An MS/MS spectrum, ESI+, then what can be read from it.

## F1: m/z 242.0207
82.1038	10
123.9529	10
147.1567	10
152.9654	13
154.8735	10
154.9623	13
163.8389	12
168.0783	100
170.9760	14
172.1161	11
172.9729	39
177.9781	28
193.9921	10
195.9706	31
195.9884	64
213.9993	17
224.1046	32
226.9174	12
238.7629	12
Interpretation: Reads as inorganic or metal-containing ion. RT = 684 s CE 35.

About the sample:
Instrument: Q Exactive
Sample: dose: 90 nM; treatment: 13C7,15N-labelled homarine; material: marine particulate matter on filter; setting: Puget Sound seawater, 8 m depth, summer; method: HILIC positive mode DDA; latitude and longitude as deposited: 48.15 N, 123.01 W; time: 6 hours
Data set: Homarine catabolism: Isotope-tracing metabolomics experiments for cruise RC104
